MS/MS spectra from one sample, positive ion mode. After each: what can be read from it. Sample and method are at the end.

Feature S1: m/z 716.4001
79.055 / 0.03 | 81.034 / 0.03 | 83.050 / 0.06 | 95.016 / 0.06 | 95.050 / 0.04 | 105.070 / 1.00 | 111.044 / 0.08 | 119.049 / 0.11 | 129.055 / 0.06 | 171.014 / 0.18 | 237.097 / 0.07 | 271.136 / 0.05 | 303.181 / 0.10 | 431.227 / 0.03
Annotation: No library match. Tentative formulas, best first: C39H58NO11+ 0.66. If C39H58NO11+: assigned ions: 303.181 C15H27O6+, 237.097 C9H17O7+, 171.014 C3H7O8+, 129.055 C6H9O3+, 119.049 C8H7O+, 111.044 C6H7O2+, 105.070 C8H9+, 95.050 C6H7O+, 83.050 C5H7O+. Eluted at 867 s.

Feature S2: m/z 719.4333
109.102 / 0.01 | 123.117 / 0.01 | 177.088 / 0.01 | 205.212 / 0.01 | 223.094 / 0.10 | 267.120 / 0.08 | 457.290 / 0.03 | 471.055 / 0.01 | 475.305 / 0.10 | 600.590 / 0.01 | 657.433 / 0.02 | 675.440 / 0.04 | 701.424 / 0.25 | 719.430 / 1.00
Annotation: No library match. No formula scored well. Mass differences fit H2O to 701.424. Low-mass fragments fit 109.102 C8H13+. Eluted at 893 s.

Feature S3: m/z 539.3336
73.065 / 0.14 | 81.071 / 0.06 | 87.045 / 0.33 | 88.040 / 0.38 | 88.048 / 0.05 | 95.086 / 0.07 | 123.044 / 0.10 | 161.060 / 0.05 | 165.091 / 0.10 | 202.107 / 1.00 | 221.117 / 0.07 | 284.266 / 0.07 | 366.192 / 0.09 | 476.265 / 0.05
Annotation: Best ion formula, uncertain: C31H48NaO6+. A better scan would help confirm this. Some main peaks are unassigned, so the spectrum may be mixed. Eluted at 870 s.

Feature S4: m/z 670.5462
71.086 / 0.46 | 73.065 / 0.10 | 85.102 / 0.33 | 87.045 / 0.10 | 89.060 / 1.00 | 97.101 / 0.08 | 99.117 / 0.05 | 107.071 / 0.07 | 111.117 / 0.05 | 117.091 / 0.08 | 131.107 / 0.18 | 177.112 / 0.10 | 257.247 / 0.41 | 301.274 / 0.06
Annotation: [M+NH4]+ of C35H72O10; a weak lead is CCCCCCCCCCCCCCOCC(C)OCC(C)OCC(C)OCCOCCOCCOCCOCCOCCO or something close to it. Estimated probability 0.51. Eluted at 877 s.
Fragment ions: 301.274 = C18H37O3+; 257.247 = C16H33O2+; 131.107 = C7H15O2+; 117.091 = C6H13O2+; 111.117 = C8H15+; 107.071 = C4H11O3+; 99.117 = C7H15+; 97.101 = C7H13+; 87.045 = C4H7O2+; 85.102 = C6H13+; 73.065 = C4H9O+; 71.086 = C5H11+

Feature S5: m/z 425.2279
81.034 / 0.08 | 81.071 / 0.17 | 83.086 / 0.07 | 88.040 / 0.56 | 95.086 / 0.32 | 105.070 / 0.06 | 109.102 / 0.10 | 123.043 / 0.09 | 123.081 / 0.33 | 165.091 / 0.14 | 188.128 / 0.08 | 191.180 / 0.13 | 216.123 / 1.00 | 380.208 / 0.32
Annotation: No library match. Tentative formulas, best first: C21H33N2O7+ 0.50. If C21H33N2O7+: peaks explained: 380.208 C20H30NO6+, 216.123 C10H18NO4+, 191.180 C14H23+, 188.128 C9H18NO3+, 165.091 C10H13O2+, 123.081 C8H11O+, 123.043 C7H7O2+, 109.102 C8H13+, 105.070 C8H9+, 95.086 C7H11+, 88.040 C3H6NO2+, 83.086 C6H11+, 81.071 C6H9+, 81.034 C5H5O+. Mass differences fit CH3NO to 380.208. Eluted at 897 s.

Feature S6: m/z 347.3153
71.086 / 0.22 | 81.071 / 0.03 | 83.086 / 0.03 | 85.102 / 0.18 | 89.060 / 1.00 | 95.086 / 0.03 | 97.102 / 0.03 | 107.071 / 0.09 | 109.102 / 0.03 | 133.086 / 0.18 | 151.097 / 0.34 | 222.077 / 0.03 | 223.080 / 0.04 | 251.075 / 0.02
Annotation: [M+H]+ of C20H42O4; probably 2-[2-(2-tetradecoxyethoxy)ethoxy]ethanol, CCCCCCCCCCCCCCOCCOCCOCCO or a near isomer. Estimated probability 0.71. Eluted at 864 s.
Fragment ions: 151.097 = C6H15O4+ (C14H28 lost); 107.071 = C4H11O3+; 85.102 = C6H13+; 71.086 = C5H11+
Chance of each structure for C20H42O4 [M+H]+: 0.71 2-[2-(2-tetradecoxyethoxy)ethoxy]ethanol, CCCCCCCCCCCCCCOCCOCCOCCO; 0.29 something else

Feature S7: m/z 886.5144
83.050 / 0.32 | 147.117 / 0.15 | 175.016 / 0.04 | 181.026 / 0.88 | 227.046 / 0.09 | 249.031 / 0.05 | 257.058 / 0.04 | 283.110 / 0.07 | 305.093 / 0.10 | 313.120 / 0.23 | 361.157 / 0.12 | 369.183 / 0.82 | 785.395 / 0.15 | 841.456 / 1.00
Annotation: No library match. No formula scored well. Low-mass fragments fit 147.117 C11H15+, 83.050 C5H7O+. Eluted at 895 s.

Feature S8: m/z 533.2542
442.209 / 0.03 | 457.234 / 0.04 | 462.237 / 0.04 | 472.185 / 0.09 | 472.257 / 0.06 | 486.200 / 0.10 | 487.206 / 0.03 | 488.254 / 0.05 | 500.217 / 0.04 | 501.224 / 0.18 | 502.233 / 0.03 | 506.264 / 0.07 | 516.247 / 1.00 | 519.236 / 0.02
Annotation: Best ion formula, uncertain: C33H33N4O3+. A better scan would help confirm this. Eluted at 881 s.

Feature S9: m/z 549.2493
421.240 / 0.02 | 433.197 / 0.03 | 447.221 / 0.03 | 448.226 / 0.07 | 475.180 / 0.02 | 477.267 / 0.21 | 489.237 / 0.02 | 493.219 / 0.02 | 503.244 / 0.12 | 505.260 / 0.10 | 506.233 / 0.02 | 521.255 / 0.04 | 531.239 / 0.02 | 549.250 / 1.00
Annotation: [M+H]+ of C33H32N4O4; a weak lead is C=Cc1c(C)c2cc3nc4c5c6nc(cc7[nH]c(cc1[nH]2)c(C)c7CC)C(C)=C6C(=O)OC5(O)C(=O)CCC4C3C or something close to it. Estimated probability 0.50. Eluted at 890 s.
Fragment ions: 549.250 = C33H33N4O4+ (precursor); 531.239 = C33H31N4O3+ (H2O lost); 521.255 = C32H33N4O3+ (CO lost); 505.260 = C32H33N4O2+ (CO2 lost); 503.244 = C32H31N4O2+ (CH2O2 lost); 477.267 = C31H33N4O+ (C2O3 lost); 421.240 = C28H29N4+ (C5H4O4 lost)
Chance of each structure for C33H32N4O4 [M+H]+: 0.35 C=Cc1c(C)c2cc3nc4c5c6nc(cc7[nH]c(cc1[nH]2)c(C)c7CC)C(C)=C6C(=O)OC5(O)C(=O)CCC4C3C; 0.04 C=CC1=C(C)c2cc3[nH]c(c4c5[nH]c(cc6nc(cc1n2)C(C)=C6CC)c(C)c5C(=O)OC4=O)C(CCC=O)C3C (in silico); 0.61 something else

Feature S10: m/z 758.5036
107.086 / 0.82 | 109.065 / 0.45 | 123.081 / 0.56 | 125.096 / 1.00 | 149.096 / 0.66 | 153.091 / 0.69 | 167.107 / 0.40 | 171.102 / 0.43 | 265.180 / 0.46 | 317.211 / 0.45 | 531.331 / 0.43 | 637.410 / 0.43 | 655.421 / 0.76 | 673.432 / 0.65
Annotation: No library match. No formula scored well. Low-mass fragments fit 171.102 C9H15O3+, 149.096 C10H13O+, 125.096 C8H13O+, 123.081 C8H11O+, 109.065 C7H9O+, 107.086 C8H11+. Eluted at 876 s.

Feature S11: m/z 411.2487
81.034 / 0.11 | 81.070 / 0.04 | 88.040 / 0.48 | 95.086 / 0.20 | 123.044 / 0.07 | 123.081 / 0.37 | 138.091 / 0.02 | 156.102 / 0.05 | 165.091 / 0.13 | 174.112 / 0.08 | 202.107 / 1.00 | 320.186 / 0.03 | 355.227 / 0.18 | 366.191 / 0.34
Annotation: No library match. Tentative formulas, best first: C21H35N2O6+ 0.74. If C21H35N2O6+: fragments: 366.191 C19H28NO6+, 202.107 C9H16NO4+, 174.112 C8H16NO3+, 165.091 C10H13O2+, 156.102 C8H14NO2+, 123.081 C8H11O+, 123.044 C7H7O2+, 95.086 C7H11+, 88.040 C3H6NO2+, 81.034 C5H5O+. Mass differences fit C2H7N to 366.191. Eluted at 863 s.

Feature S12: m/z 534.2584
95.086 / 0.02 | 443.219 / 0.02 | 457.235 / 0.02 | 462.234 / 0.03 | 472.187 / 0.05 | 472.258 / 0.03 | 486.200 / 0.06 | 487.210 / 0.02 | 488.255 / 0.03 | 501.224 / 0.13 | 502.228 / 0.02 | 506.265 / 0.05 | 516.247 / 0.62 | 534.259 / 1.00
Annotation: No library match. Tentative formulas, best first: C21H44NO12S+ 0.09. Eluted at 880 s.

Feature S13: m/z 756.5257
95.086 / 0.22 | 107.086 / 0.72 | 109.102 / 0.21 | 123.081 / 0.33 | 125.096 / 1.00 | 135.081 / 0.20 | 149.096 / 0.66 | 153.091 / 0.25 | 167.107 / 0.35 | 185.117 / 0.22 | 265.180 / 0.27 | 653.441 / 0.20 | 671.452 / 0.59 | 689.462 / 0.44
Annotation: C41H74NO11+; most likely C41H70O11 as [M+NH4]+. No structure assigned. Estimated probability 0.98. Eluted at 865 s.
Fragment ions: 689.462 = C40H65O9+ (CH9NO2 lost); 671.452 = C40H63O8+ (CH11NO3 lost); 653.441 = C40H61O7+ (CH13NO4 lost); 265.180 = C16H25O3+; 185.117 = C10H17O3+; 167.107 = C10H15O2+; 153.091 = C9H13O2+; 149.096 = C10H13O+; 135.081 = C9H11O+; 125.096 = C8H13O+; 123.081 = C8H11O+; 109.102 = C8H13+; 107.086 = C8H11+; 95.086 = C7H11+
Chance of each structure for C41H70O11 [M+NH4]+: 0.08 COC1CC(CC2CCC(C)C(C(C)C(=O)O)O2)OC2(OC(C)(C3CCC(C)(C4OC(C5OC(CO)(OC)C(C)CC5C)CC4C)O3)CC2C)C1C; 0.04 COCC1(O)OC(C2CC(C)C(C3(C)CCC(C4(C)CC(C)C5(OC(CC6CCC(C)C(C(C)C(=O)O)O6)CC(OC)C5C)O4)O3)O2)C(C)CC1C; 0.04 COC(=O)C(C)C1OC(CC2CC(OC)C(C)C3(O2)OC(C)(C2CCC(C)(C4OC(C5OC(O)(CO)C(C)CC5C)CC4C)O2)CC3C)CCC1C (in silico); 0.04 COC1CC(CC(O)CCC(C)C=C(C)C(=O)O)OC2(OC(C)(C3CCC(C)(C4OC(C5OC(OC)(OC)C(C)CC5C)CC4C)O3)CC2C)C1C; 0.80 something else

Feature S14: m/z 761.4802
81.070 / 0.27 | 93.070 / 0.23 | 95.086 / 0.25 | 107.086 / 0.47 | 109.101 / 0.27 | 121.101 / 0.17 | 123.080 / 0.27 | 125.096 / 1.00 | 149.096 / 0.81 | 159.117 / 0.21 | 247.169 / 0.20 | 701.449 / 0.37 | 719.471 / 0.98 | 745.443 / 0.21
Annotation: Best ion formula, uncertain: C41H70NaO11+. Another ion of the same compound would help confirm this. Estimated probability 0.70. Eluted at 890 s.
Fragment ions: 719.471 = C39H68NaO10+ (C2H2O lost); 247.169 = C16H23O2+; 159.117 = C12H15+; 149.096 = C10H13O+; 125.096 = C8H13O+; 123.080 = C8H11O+; 121.101 = C9H13+; 109.101 = C8H13+; 107.086 = C8H11+; 95.086 = C7H11+; 93.070 = C7H9+; 81.070 = C6H9+

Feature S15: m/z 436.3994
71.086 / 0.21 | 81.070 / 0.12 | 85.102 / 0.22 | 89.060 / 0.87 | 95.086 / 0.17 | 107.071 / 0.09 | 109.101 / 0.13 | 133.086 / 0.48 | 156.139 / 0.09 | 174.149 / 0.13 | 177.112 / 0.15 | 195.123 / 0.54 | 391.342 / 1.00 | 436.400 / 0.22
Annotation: C24H54NO5+; most likely C24H50O5 as [M+NH4]+. No structure assigned. Estimated probability 0.79. Eluted at 863 s.
Fragment ions: 436.400 = C24H54NO5+ (precursor); 391.342 = C22H47O5+ (C2H7N lost); 195.123 = C8H19O5+; 174.149 = C9H20NO2+; 156.139 = C9H18NO+; 109.101 = C8H13+; 107.071 = C4H11O3+; 95.086 = C7H11+; 85.102 = C6H13+; 81.070 = C6H9+; 71.086 = C5H11+
Chance of each structure for C24H50O5 [M+NH4]+: 0.50 2-[2-[2-(2-hexadecoxyethoxy)ethoxy]ethoxy]ethanol, CCCCCCCCCCCCCCCCOCCOCCOCCOCCO; 0.50 something else

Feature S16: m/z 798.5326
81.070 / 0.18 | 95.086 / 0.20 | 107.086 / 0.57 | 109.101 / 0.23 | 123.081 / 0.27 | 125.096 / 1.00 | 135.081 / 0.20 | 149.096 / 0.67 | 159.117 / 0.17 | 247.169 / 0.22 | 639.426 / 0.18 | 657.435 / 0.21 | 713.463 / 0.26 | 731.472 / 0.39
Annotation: [M+NH4]+ of C43H72O12; a weak lead is CCC(=O)OC1(CO)OC(C2CC(C)C(C3(C)CCC(C4(C)CC(C)C5(OC(CC6CCC(C)C(C(C)C(=O)O)O6)CC(OC)C5C)O4)O3)O2)C(C)CC1C or something close to it. Estimated probability 0.51. Eluted at 877 s.
Fragment ions: 713.463 = C42H65O9+ (CH11NO3 lost); 247.169 = C16H23O2+; 159.117 = C12H15+; 149.096 = C10H13O+; 135.081 = C9H11O+; 125.096 = C8H13O+; 123.081 = C8H11O+; 109.101 = C8H13+; 107.086 = C8H11+; 95.086 = C7H11+; 81.070 = C6H9+

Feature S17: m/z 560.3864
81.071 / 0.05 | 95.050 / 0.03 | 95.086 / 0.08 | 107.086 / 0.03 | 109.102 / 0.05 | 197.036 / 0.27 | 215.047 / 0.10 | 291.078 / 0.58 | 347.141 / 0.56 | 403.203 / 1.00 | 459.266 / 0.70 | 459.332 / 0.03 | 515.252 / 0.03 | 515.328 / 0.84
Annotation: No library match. No formula scored well. Low-mass fragments fit 109.102 C8H13+, 95.086 C7H11+. Eluted at 869 s.

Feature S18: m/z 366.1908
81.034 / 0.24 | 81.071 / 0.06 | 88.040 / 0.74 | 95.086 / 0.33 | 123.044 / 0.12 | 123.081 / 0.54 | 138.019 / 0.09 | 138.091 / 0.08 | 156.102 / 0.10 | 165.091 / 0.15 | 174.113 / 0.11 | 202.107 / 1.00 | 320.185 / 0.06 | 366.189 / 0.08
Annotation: Tentatively Harzianic acid, CCCC=CC=CC(O)=C1C(=O)C(CC(O)(C(=O)O)C(C)C)N(C)C1=O (C19H27NO6, [M+H]+). Estimated probability 0.54. Eluted at 891 s.
Fragment ions: 366.189 = C19H28NO6+ (precursor); 202.107 = C9H16NO4+ (C10H12O2 lost); 174.113 = C8H16NO3+ (C11H12O3 lost); 165.091 = C10H13O2+; 156.102 = C8H14NO2+; 138.091 = C8H12NO+; 138.019 = C6H4NO3+; 123.081 = C8H11O+; 123.044 = C7H7O2+; 95.086 = C7H11+; 88.040 = C3H6NO2+; 81.071 = C6H9+; 81.034 = C5H5O+
Chance of each structure for C19H27NO6 [M+H]+: 0.54 Harzianic acid, CCCC=CC=CC(O)=C1C(=O)C(CC(O)(C(=O)O)C(C)C)N(C)C1=O; 0.46 something else

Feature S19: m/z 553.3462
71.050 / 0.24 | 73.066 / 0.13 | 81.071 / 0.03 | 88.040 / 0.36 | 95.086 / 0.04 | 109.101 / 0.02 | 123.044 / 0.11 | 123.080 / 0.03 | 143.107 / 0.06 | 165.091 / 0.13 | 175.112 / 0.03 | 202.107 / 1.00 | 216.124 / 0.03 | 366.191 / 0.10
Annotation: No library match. Tentative formulas, best first: C27H50N2NaO8+ 0.22. Low-mass fragments fit 143.107 C8H15O2+, 123.044 C7H7O2+, 88.040 C3H6NO2+, 71.050 C4H7O+. Eluted at 898 s.

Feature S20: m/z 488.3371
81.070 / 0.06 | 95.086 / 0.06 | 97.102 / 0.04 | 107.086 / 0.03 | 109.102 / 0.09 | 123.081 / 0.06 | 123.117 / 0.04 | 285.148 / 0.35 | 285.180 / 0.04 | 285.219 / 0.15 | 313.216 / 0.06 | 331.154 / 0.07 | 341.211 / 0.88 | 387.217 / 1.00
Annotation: Best ion formula, uncertain: C29H46NO5+. This spectrum alone may not be enough to confirm it. Estimated probability 0.60. Eluted at 868 s.
Fragment ions: 387.217 = C23H31O5+ (C6H15N lost); 341.211 = C22H29O3+ (C7H17NO2 lost); 313.216 = C21H29O2+ (C8H17NO3 lost); 285.148 = C18H21O3+; 123.081 = C8H11O+; 109.102 = C8H13+; 97.102 = C7H13+; 95.086 = C7H11+; 81.070 = C6H9+

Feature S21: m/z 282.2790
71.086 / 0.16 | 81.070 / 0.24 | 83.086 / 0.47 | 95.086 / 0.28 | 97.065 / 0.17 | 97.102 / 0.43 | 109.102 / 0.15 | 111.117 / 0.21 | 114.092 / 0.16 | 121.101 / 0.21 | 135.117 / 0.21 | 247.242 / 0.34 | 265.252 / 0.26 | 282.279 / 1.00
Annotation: Tentatively the lipid FA 18:1 amide (C18H35NO, [M+H]+). Estimated probability 0.52. Eluted at 869 s.
Fragment ions: 282.279 = C18H36NO+ (precursor); 265.252 = C18H33O+ (NH3 lost); 247.242 = C18H31+ (H2O + NH3 lost); 135.117 = C10H15+ (C8H21NO lost); 121.101 = C9H13+ (C9H23NO lost); 114.092 = C6H12NO+ (C12H24 lost); 111.117 = C8H15+ (C10H21NO lost); 109.102 = C8H13+ (C10H23NO lost); 97.102 = C7H13+ (C11H23NO lost); 97.065 = C6H9O+ (C12H27N lost); 95.086 = C7H11+ (C11H25NO lost); 83.086 = C6H11+ (C12H25NO lost); 81.070 = C6H9+; 71.086 = C5H11+

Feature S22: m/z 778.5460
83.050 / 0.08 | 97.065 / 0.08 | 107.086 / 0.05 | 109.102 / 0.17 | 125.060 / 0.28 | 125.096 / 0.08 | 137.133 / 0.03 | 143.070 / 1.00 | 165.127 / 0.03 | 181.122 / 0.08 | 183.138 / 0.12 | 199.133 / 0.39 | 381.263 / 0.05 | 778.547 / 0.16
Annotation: Best ion formula, uncertain: C44H76NO10+. Estimated probability 0.51. Eluted at 901 s.
Fragment ions: 778.547 = C44H76NO10+ (precursor); 381.263 = C22H37O5+; 199.133 = C11H19O3+; 183.138 = C11H19O2+; 181.122 = C11H17O2+; 143.070 = C7H11O3+; 125.096 = C8H13O+; 125.060 = C7H9O2+; 109.102 = C8H13+; 107.086 = C8H11+; 97.065 = C6H9O+; 83.050 = C5H7O+

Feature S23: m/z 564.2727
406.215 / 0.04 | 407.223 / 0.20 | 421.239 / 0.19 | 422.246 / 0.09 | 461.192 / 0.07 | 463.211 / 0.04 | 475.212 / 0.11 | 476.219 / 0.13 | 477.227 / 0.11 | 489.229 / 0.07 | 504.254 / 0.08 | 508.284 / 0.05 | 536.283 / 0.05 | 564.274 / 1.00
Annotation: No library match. No formula scored well. Mass differences fit C2H4O2 to 504.254. Eluted at 899 s.

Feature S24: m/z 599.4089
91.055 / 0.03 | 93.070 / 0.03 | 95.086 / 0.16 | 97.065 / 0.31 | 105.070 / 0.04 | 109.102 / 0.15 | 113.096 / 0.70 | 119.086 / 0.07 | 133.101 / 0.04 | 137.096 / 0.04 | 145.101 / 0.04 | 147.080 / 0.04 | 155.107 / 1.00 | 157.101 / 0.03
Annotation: Best ion formula, uncertain: C40H55O4+. Estimated probability 0.67. Eluted at 868 s.
Fragment ions: 155.107 = C9H15O2+; 147.080 = C10H11O+; 119.086 = C9H11+; 113.096 = C7H13O+; 109.102 = C8H13+; 105.070 = C8H9+; 97.065 = C6H9O+; 95.086 = C7H11+

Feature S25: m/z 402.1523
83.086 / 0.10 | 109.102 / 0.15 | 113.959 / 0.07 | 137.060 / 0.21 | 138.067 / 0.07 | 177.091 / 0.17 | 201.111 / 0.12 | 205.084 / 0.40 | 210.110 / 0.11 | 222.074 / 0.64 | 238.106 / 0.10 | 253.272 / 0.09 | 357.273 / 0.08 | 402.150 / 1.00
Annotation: C19H25NNaO7+; most likely C19H25NO7 as [M+Na]+. No structure assigned. Another ion of the same compound would help confirm this. Estimated probability 0.75. Eluted at 891 s.
Fragment ions: 402.150 = C19H25NNaO7+ (precursor); 238.106 = C10H17NNaO4+ (C9H8O3 lost); 222.074 = C9H13NNaO4+ (C10H12O3 lost); 210.110 = C9H17NNaO3+ (C10H8O4 lost); 205.084 = C10H14NaO3+ (C9H11NO4 lost); 177.091 = C11H13O2+; 138.067 = C8H10O2+•; 137.060 = C8H9O2+; 109.102 = C8H13+; 83.086 = C6H11+

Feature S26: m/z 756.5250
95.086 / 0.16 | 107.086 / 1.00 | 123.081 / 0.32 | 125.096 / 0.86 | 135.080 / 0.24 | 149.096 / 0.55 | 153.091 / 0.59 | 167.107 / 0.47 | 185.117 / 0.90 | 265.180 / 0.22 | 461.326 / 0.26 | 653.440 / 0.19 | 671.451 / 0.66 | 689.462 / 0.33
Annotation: C41H74NO11+; most likely C41H70O11 as [M+NH4]+. No structure assigned. Estimated probability 1.00. Eluted at 889 s.
Fragment ions: 671.451 = C40H63O8+ (CH11NO3 lost); 461.326 = C28H45O5+; 265.180 = C16H25O3+; 185.117 = C10H17O3+; 167.107 = C10H15O2+; 153.091 = C9H13O2+; 149.096 = C10H13O+; 135.080 = C9H11O+; 125.096 = C8H13O+; 123.081 = C8H11O+; 107.086 = C8H11+; 95.086 = C7H11+
Chance of each structure for C41H70O11 [M+NH4]+: 0.08 COC1CC(CC2CCC(C)C(C(C)C(=O)O)O2)OC2(OC(C)(C3CCC(C)(C4OC(C5OC(CO)(OC)C(C)CC5C)CC4C)O3)CC2C)C1C; 0.04 COCC1(O)OC(C2CC(C)C(C3(C)CCC(C4(C)CC(C)C5(OC(CC6CCC(C)C(C(C)C(=O)O)O6)CC(OC)C5C)O4)O3)O2)C(C)CC1C; 0.04 COC(=O)C(C)C1OC(CC2CC(OC)C(C)C3(O2)OC(C)(C2CCC(C)(C4OC(C5OC(O)(CO)C(C)CC5C)CC4C)O2)CC3C)CCC1C (in silico); 0.04 COC1CC(CC(O)CCC(C)C=C(C)C(=O)O)OC2(OC(C)(C3CCC(C)(C4OC(C5OC(OC)(OC)C(C)CC5C)CC4C)O3)CC2C)C1C; 0.80 something else

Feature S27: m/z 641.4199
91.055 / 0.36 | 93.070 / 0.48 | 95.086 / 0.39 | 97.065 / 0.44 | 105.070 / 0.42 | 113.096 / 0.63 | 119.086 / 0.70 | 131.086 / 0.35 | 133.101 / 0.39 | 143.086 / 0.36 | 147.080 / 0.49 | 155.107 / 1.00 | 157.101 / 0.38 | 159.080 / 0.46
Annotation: [M+H]+ of C42H56O5; a weak lead is Crassostreaxanthin A acetate, CC(=O)CC1CC(C)C(C)(CC(=O)C(C)=CC=CC(C)=CC=CC=C(C)C=CC=C(C)C#CC2=C(C)CC(OC(C)=O)CC2(C)C)O1 or something close to it. Estimated probability 0.52. Eluted at 872 s.
Fragment ions: 159.080 = C11H11O+; 157.101 = C12H13+; 155.107 = C9H15O2+; 147.080 = C10H11O+; 143.086 = C11H11+; 133.101 = C10H13+; 131.086 = C10H11+; 119.086 = C9H11+; 113.096 = C7H13O+; 105.070 = C8H9+; 97.065 = C6H9O+; 95.086 = C7H11+; 93.070 = C7H9+; 91.055 = C7H7+
Chance of each structure: 0.29 Crassostreaxanthin A acetate, CC(=O)CC1CC(C)C(C)(CC(=O)C(C)=CC=CC(C)=CC=CC=C(C)C=CC=C(C)C#CC2=C(C)CC(OC(C)=O)CC2(C)C)O1 as [M+H]+; 0.05 Fucoxanthin, CC(=O)OC1CC(C)(C)C(=C=CC(C)=CC=CC(C)=CC=CC=C(C)C=CC=C(C)C(=O)CC23OC2(C)CC(O)CC3(C)C)C(C)(O)C1 as [M+H-H2O]+; 0.03 CC(=O)CC(O)CC(C)=C(C)CC(=O)C(C)=CC=CC(C)=CC=CC=C(C)C=CC=C(C)C#CC1=C(C)CC(OC(C)=O)CC1(C)C as [M+H]+; 0.63 something else

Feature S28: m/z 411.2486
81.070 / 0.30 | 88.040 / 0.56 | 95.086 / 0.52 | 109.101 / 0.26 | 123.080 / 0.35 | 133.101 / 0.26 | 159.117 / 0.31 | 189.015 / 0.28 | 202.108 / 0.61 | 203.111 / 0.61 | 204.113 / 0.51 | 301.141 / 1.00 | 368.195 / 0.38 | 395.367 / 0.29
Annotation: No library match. No formula scored well. Low-mass fragments fit 133.101 C10H13+, 123.080 C8H11O+, 109.101 C8H13+, 95.086 C7H11+, 88.040 C3H6NO2+, 81.070 C6H9+. Eluted at 888 s.

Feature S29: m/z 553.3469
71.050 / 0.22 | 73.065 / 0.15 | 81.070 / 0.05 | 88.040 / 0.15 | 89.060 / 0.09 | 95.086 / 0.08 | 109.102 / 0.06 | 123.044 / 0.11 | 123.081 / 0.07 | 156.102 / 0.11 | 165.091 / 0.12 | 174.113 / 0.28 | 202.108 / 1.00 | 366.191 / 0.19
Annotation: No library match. No formula scored well. Low-mass fragments fit 174.113 C8H16NO3+, 156.102 C8H14NO2+, 123.081 C8H11O+, 123.044 C7H7O2+, 109.102 C8H13+, 95.086 C7H11+, 89.060 C4H9O2+, 88.040 C3H6NO2+, 73.065 C4H9O+, 71.050 C4H7O+. Eluted at 874 s.

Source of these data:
Organism listed for the study: Streptomyces
Instrument: Q Exactive
Extract: methanol
Project: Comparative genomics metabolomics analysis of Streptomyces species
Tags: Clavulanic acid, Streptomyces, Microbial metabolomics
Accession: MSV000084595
